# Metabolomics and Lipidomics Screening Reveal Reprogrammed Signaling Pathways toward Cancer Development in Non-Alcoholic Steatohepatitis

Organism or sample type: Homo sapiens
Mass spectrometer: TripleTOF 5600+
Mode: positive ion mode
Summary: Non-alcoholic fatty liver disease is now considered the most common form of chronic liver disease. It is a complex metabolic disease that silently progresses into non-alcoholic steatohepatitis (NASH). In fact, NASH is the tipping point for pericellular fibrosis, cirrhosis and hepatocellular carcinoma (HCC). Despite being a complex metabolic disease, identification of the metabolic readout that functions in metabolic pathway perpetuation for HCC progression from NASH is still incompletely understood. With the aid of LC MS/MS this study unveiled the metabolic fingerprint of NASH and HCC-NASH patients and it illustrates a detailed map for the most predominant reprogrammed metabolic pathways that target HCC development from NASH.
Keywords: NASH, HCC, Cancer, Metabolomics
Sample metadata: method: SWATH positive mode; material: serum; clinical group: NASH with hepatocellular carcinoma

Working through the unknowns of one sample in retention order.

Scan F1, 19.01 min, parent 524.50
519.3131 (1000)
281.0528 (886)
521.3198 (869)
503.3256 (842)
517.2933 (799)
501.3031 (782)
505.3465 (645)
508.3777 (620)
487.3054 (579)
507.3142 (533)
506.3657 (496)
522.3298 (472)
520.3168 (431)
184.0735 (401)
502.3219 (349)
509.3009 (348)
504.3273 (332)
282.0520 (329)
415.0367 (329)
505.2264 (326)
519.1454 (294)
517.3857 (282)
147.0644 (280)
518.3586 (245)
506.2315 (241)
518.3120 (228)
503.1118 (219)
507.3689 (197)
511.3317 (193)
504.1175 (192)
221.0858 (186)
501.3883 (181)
Reads as siloxane background ion. This scan alone may not settle the call. Estimated probability 0.93.

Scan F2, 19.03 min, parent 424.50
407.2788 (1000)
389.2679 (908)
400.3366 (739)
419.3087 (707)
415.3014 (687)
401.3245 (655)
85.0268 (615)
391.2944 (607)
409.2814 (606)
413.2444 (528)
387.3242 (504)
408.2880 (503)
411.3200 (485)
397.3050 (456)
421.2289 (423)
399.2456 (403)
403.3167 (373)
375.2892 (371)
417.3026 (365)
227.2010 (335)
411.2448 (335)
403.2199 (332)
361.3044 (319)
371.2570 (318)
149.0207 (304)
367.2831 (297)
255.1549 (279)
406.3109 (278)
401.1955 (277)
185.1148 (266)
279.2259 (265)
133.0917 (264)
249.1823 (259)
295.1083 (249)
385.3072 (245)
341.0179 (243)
Reads as siloxane background ion. This scan alone may not settle the call. Estimated probability 0.93.

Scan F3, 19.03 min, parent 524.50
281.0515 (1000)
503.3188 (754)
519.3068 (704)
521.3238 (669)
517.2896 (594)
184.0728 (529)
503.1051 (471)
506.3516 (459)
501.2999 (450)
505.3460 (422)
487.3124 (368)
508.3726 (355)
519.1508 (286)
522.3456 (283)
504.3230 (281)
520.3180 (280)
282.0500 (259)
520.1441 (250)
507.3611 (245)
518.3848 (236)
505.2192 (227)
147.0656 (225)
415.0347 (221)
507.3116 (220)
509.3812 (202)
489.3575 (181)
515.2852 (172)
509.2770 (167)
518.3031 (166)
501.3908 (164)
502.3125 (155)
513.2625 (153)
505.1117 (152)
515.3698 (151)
Reads as siloxane background ion. This scan alone may not settle the call. Estimated probability 0.93.

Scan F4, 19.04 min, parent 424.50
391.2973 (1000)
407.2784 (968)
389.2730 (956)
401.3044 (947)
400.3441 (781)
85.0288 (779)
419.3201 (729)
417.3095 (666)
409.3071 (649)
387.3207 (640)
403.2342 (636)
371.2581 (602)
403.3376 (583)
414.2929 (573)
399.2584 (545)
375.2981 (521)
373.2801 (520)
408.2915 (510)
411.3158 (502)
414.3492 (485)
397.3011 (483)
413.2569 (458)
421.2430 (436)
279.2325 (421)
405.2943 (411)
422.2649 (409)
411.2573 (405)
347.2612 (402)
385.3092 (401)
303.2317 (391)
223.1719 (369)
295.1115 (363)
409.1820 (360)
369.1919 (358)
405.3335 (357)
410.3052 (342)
Reads as siloxane background ion. This scan alone may not settle the call. Estimated probability 0.93.

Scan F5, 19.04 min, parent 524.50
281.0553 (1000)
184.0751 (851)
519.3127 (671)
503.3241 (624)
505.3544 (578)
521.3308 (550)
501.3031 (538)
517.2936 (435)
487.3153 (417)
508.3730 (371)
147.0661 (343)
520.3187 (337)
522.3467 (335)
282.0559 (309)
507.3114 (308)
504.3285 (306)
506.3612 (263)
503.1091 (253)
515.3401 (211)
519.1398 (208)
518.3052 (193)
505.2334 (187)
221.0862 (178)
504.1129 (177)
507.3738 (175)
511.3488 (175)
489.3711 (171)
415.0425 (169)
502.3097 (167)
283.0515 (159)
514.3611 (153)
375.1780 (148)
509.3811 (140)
Reads as siloxane background ion. This scan alone may not settle the call. Estimated probability 0.93.

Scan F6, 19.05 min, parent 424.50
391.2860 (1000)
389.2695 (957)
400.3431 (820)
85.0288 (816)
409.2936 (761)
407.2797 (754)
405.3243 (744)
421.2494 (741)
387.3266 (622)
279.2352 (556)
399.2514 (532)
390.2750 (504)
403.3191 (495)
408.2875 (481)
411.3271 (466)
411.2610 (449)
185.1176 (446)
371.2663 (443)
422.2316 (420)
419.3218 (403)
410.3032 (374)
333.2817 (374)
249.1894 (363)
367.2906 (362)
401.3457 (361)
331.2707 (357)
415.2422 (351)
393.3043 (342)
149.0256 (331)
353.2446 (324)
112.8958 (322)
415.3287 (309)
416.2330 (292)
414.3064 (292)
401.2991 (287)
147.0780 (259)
Reads as siloxane background ion. This scan alone may not settle the call. Estimated probability 0.93.

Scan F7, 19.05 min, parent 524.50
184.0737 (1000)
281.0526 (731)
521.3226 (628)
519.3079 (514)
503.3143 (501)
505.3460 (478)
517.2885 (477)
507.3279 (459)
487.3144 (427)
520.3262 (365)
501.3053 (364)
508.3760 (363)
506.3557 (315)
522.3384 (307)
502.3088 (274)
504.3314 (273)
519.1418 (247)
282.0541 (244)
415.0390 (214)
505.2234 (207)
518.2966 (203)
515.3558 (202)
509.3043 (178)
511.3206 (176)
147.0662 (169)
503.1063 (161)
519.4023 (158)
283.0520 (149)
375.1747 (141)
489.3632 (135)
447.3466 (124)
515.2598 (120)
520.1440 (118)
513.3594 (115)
Reads as siloxane background ion. This scan alone may not settle the call. Estimated probability 0.93.

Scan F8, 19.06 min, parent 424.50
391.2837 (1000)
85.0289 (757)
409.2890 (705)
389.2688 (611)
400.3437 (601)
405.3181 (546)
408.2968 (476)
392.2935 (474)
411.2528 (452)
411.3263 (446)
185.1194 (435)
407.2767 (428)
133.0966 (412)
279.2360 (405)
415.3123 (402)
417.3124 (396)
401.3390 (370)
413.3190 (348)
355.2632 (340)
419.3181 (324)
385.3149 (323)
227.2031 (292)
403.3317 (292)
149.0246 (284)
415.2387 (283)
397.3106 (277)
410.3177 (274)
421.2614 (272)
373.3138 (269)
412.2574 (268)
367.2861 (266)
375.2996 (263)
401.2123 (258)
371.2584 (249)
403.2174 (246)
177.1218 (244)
Reads as siloxane background ion. This scan alone may not settle the call. Estimated probability 0.93.

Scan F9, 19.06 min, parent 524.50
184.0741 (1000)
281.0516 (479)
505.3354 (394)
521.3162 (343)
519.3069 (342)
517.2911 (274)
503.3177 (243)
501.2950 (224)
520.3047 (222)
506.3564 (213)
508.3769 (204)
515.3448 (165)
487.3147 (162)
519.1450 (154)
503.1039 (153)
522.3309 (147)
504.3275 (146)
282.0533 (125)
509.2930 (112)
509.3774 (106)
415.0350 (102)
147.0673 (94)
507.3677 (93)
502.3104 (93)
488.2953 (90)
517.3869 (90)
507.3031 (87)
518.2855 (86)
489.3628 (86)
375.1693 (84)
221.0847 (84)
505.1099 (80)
Reads as siloxane background ion. This scan alone may not settle the call. Estimated probability 0.93.

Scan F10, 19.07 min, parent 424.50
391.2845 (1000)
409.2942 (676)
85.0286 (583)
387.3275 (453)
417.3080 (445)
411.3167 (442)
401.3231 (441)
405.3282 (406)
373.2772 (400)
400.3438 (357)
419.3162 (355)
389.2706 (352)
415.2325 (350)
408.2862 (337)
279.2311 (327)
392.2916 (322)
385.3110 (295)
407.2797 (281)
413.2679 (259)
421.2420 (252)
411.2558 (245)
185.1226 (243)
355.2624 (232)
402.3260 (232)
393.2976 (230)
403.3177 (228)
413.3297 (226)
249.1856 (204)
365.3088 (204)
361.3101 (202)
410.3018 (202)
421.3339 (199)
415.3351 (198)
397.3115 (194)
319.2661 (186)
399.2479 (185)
Reads as siloxane background ion. This scan alone may not settle the call. Estimated probability 0.93.

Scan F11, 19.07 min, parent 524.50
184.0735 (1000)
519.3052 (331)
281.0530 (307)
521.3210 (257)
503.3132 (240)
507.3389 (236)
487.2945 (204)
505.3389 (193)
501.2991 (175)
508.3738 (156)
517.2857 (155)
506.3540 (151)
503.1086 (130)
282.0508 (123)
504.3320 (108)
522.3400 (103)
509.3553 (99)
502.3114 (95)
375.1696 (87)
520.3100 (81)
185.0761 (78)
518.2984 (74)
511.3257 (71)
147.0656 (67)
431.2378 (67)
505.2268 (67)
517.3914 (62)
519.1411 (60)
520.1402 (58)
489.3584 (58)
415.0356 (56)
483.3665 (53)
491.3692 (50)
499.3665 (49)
Reads as siloxane background ion. This scan alone may not settle the call. Estimated probability 0.93.

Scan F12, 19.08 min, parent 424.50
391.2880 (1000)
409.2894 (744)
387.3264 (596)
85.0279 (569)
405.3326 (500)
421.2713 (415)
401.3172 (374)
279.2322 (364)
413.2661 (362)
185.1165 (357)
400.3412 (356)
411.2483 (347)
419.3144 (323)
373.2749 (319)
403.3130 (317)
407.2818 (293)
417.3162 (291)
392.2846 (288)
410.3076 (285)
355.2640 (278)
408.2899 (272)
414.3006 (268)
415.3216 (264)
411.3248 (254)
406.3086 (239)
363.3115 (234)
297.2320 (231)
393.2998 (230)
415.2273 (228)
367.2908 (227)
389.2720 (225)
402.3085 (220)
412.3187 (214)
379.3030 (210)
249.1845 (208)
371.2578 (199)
Reads as siloxane background ion. This scan alone may not settle the call. Estimated probability 0.93.

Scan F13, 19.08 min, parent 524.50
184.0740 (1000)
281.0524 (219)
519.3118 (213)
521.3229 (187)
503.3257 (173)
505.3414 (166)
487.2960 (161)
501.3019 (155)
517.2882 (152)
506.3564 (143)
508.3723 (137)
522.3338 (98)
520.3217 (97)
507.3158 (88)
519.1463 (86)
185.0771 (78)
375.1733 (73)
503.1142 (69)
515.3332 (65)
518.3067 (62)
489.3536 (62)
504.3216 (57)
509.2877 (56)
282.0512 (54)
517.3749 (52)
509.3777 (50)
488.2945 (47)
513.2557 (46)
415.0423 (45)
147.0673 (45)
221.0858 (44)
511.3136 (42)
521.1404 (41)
Reads as siloxane background ion. This scan alone may not settle the call. Estimated probability 0.93.

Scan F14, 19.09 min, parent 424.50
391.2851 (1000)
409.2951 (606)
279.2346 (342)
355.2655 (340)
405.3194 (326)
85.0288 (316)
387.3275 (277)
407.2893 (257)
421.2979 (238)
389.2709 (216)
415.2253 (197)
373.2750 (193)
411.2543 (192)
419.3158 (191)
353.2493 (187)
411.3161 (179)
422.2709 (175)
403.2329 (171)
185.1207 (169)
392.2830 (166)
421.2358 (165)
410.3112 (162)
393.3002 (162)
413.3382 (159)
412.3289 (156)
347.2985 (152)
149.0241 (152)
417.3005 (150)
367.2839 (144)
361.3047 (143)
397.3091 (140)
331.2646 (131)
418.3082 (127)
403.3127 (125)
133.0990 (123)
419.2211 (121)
Reads as siloxane background ion. This scan alone may not settle the call. Estimated probability 0.93.

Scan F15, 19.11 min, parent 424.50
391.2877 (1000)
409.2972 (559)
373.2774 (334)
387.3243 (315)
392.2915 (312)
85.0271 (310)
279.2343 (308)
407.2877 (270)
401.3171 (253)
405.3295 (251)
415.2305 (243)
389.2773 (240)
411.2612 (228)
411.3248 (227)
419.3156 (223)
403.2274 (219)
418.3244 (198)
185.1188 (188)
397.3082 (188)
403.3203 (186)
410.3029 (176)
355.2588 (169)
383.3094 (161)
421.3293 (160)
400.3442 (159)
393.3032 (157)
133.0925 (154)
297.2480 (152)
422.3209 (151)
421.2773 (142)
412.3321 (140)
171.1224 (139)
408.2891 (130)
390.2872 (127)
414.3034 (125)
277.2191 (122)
Reads as siloxane background ion. This scan alone may not settle the call. Estimated probability 0.93.

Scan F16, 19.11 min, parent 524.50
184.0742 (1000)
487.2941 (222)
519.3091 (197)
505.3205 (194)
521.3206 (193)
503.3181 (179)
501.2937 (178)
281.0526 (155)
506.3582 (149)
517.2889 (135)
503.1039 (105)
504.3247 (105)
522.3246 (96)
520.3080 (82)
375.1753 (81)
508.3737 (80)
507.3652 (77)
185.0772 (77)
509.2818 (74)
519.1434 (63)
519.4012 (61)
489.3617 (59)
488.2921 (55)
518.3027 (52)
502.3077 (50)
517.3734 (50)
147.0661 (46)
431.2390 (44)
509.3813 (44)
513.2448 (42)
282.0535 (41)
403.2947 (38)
Reads as siloxane background ion. This scan alone may not settle the call. Estimated probability 0.93.
